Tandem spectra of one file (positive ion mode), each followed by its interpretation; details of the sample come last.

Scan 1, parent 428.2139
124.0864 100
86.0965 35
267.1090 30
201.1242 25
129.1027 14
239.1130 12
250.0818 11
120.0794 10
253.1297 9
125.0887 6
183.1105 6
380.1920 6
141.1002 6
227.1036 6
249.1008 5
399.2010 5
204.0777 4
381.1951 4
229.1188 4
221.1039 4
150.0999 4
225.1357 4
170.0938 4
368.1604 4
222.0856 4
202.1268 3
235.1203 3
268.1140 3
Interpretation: By mass alone: 86.0965 C5H12N+. Formula: undetermined. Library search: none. Retention 2.9 min.

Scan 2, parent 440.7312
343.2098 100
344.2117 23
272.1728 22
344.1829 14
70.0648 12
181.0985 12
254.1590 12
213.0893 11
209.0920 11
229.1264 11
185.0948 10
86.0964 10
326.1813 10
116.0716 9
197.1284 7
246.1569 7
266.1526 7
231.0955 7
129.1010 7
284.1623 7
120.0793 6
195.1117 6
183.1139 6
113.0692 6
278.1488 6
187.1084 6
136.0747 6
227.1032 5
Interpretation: By mass alone: 86.0964 C5H12N+, 70.0648 C4H8N+. Formula: undetermined. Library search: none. Retention 3.1 min.

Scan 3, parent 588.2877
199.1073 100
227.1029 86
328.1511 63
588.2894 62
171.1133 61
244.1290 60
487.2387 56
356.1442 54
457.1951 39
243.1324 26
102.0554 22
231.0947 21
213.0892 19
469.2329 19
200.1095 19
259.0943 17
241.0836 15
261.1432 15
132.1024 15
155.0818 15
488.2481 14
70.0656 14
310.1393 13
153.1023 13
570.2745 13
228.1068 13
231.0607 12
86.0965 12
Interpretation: Tentative composition C25H42N5O11+. Retention 3.0 min.
Assigned peaks: 70.0656 C4H8N+; 86.0965 C5H12N+; 102.0554 C4H8NO2+; 132.1024 C6H14NO2+; 153.1023 C8H13N2O+; 155.0818 C7H11N2O2+; 171.1133 C8H15N2O2+; 199.1073 C9H15N2O3+; 227.1029 C10H15N2O4+; 231.0607 C8H11N2O6+; 231.0947 C4H15N4O7+; 241.0836 C13H11N3O2+•; 243.1324 C11H19N2O4+; 244.1290 C10H18N3O4+; 261.1432 C11H21N2O5+; 310.1393 C14H20N3O5+; 356.1442 C15H22N3O7+; 487.2387 C21H35N4O9+; 570.2745 C25H40N5O10+ (H2O lost); 588.2894 C25H42N5O11+ precursor
Possible structures for C25H41N5O11 [M+H]+ (probability): 0.11 CC(C)CC(N)C(=O)N1CCCC1C(=O)NC(CCC(=O)O)C(=O)NC(C(=O)NC(CCC(=O)O)C(=O)O)C(C)O; 0.08 CC(C)CC(NC(=O)C(CCC(=O)O)NC(=O)C(NC(=O)C1CCCN1C(=O)C(N)CCC(=O)O)C(C)O)C(=O)O; 0.05 CC(C)CC(NC(=O)C(CCC(=O)O)NC(=O)C1CCCN1C(=O)C(N)C(C)O)C(=O)NC(CCC(=O)O)C(=O)O (in silico); 0.76 something else

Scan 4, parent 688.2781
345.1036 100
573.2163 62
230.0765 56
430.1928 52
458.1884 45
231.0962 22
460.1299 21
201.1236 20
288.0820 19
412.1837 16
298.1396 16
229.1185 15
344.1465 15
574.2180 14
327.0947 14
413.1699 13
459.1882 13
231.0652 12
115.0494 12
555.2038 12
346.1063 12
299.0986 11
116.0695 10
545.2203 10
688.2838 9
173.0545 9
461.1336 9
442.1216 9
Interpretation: By mass alone: 173.0545 C6H9N2O4+, 116.0695 C5H10NO2+, 115.0494 C4H7N2O2+. Formula: undetermined. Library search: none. Retention 2.8 min.

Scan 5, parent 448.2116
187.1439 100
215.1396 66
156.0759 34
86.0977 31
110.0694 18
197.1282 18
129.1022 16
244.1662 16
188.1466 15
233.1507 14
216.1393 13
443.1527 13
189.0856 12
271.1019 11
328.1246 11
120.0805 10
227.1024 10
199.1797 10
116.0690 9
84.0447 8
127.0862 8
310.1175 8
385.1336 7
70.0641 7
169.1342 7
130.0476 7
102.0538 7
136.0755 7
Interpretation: By mass alone: 169.1342 C9H17N2O+, 156.0759 C6H10N3O2+, 120.0805 C8H10N+, 102.0538 C4H8NO2+, 84.0447 C4H6NO+, 70.0641 C4H8N+. Formula: undetermined. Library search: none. Retention 3.2 min.

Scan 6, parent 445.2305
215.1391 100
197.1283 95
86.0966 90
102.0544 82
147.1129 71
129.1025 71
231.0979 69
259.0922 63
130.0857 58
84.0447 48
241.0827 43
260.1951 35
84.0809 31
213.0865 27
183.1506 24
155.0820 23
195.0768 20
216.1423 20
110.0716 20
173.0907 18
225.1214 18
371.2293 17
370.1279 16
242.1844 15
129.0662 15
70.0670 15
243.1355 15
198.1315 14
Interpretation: Losses from the precursor: C2H2O3 to 371.2293. By mass alone: 102.0544 C4H8NO2+, 86.0966 C5H12N+, 84.0809 C5H10N+, 84.0447 C4H6NO+. Formula: undetermined. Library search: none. Retention 3.2 min.

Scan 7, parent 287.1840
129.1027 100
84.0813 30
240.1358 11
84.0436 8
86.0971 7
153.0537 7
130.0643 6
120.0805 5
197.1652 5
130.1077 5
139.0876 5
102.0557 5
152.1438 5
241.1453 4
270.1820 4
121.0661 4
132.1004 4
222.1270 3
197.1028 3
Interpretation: By mass alone: 130.0643 C9H8N+, 120.0805 C8H10N+, 86.0971 C5H12N+, 84.0813 C5H10N+, 84.0436 C4H6NO+. Formula: undetermined. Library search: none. Retention 3.2 min.

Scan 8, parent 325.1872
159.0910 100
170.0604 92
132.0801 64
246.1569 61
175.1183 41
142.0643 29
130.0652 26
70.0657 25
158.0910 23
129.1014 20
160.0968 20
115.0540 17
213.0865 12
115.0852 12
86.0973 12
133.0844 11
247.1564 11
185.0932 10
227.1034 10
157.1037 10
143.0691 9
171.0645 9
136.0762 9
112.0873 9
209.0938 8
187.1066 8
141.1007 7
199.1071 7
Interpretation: Tentative composition C15H25N4O4+. This ion alone may not settle the call. Retention 2.9 min.
Assigned peaks: 70.0657 C4H8N+; 86.0973 C5H12N+; 112.0873 C5H10N3+; 115.0540 C9H7+; 115.0852 C5H11N2O+; 130.0652 C9H8N+; 132.0801 C9H10N+; 136.0762 C8H10NO+; 142.0643 C10H8N+; 158.0910 C6H12N3O2+; 159.0910 C10H11N2+; 170.0604 C11H8NO+; 175.1183 C6H15N4O2+; 187.1066 C8H15N2O3+; 199.1071 C9H15N2O3+; 213.0865 C9H13N2O4+; 227.1034 C10H15N2O4+ (C5H10N2 lost)

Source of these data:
Source given for the study: food metagenome
Mass spectrometer: maXis
Preparation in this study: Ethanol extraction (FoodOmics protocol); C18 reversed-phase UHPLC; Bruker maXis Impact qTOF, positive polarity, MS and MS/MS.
Sample metadata: method: C18 reversed-phase UHPLC, maXis Impact, positive mode; material: beef; extract: ethanol
Project: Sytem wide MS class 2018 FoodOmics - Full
